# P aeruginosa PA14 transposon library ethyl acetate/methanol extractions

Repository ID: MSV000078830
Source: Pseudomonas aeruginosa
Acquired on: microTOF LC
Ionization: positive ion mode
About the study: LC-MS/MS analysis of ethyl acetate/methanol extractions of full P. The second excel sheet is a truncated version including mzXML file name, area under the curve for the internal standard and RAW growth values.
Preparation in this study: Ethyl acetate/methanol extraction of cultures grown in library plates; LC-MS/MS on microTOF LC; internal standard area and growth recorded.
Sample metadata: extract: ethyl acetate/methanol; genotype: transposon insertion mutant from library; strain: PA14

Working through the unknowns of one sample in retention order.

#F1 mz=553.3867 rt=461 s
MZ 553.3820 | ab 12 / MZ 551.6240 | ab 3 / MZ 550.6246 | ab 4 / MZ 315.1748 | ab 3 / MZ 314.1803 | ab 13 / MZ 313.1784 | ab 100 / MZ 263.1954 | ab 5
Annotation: C30H58NaO5S+; most likely C30H58O5S as [M+Na]+. No structure assigned.
Structure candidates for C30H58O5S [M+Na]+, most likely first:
Didodecyl 3,3'-sulphinylbispropionate, CCCCCCCCCCCCOC(=O)CC[S+]([O-])CCC(=O)OCCCCCCCCCCCC 0.37
not listed 0.63
Peaks:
m/z 263.1954 C15H28NaO2+
m/z 313.1784 C15H30NaO3S+

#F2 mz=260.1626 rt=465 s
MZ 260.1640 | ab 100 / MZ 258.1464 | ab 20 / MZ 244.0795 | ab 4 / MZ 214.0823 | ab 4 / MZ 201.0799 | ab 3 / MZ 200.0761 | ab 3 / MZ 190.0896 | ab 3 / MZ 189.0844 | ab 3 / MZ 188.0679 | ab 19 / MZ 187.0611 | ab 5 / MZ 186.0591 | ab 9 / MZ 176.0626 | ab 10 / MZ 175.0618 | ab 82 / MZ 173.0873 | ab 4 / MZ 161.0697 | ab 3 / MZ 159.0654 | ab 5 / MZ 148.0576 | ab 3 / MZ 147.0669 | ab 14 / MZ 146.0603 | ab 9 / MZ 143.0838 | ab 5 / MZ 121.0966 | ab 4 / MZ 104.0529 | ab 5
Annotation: C16H22NO2+; most likely C16H21NO2 as [M+H]+. No structure assigned.
Structure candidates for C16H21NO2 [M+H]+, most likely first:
2-heptyl-3-hydroxy-4(1H)-Quinolone, CCCCCCCc1nc2ccccc2c(O)c1O 0.25
not listed 0.75
Peaks:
m/z 143.0838 C11H11+
m/z 146.0603 C9H8NO+
m/z 260.1640 precursor

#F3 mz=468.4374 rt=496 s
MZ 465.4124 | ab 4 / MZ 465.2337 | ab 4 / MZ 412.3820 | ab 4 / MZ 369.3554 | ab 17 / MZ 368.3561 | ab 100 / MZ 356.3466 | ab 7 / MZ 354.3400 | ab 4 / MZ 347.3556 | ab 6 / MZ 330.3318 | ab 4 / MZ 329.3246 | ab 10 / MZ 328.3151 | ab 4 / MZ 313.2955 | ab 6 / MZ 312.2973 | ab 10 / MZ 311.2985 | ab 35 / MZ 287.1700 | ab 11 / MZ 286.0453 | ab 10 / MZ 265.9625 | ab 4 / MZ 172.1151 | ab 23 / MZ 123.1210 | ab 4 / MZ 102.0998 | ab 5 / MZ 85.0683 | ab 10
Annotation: Tentatively CCCCCCCCCCCCCCCCCC(=O)OCCN1C(C)(C)CC(O)CC1(C)C or a related isomer (C29H57NO3, [M+H]+).
Structure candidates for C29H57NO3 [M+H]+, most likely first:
CCCCCCCCCCCCCCCCCC(=O)OCCN1C(C)(C)CC(O)CC1(C)C 0.64
not listed 0.36
Peaks:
m/z 354.3400 C22H44NO2+
m/z 368.3561 C23H46NO2+
m/z 369.3554 C27H45+ (C2H13NO3 lost)

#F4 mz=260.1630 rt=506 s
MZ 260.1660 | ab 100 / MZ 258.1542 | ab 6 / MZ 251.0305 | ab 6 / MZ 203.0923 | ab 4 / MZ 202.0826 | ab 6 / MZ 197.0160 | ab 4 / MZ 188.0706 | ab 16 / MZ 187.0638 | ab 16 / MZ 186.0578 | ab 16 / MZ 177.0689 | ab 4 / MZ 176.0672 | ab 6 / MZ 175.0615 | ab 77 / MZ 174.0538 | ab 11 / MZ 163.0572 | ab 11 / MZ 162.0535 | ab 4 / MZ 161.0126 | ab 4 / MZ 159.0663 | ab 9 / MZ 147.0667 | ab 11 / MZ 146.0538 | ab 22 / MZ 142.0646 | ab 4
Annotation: C16H22NO2+; most likely C16H21NO2 as [M+H]+. No structure assigned. Class: Quinolines and derivatives.
Structure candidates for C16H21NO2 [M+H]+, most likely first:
2-heptyl-3-hydroxy-4(1H)-Quinolone, CCCCCCCc1nc2ccccc2c(O)c1O 0.36
not listed 0.64
Peaks:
m/z 142.0646 C10H8N+
m/z 162.0535 C9H8NO2+ (C7H14 lost)
m/z 174.0538 C10H8NO2+ (C6H14 lost)
m/z 188.0706 C11H10NO2+ (C5H12 lost)
m/z 260.1660 precursor

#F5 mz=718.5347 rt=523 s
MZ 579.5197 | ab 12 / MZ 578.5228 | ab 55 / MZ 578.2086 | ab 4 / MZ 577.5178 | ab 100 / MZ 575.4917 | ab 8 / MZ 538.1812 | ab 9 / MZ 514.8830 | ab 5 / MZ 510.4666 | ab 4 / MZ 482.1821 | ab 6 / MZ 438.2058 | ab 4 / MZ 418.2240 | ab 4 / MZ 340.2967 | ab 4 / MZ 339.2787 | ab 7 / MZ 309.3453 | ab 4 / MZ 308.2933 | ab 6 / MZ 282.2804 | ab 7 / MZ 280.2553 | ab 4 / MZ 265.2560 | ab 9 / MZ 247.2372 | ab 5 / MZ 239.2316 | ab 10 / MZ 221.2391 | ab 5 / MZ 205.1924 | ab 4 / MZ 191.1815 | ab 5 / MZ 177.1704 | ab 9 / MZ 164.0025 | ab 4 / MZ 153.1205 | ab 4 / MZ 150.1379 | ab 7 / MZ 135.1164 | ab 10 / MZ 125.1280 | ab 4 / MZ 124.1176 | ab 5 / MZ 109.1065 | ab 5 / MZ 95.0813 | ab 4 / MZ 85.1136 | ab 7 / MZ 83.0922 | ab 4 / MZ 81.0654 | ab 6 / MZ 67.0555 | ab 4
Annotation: Probably PE 34:1, C39H76NO8P, as [M+H]+.
Peaks:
m/z 135.1164 C10H15+
m/z 191.1815 C14H23+
m/z 282.2804 C18H36NO+
m/z 308.2933 C20H38NO+
m/z 577.5178 C37H69O4+
m/z 578.5228 C33H73NO4P+
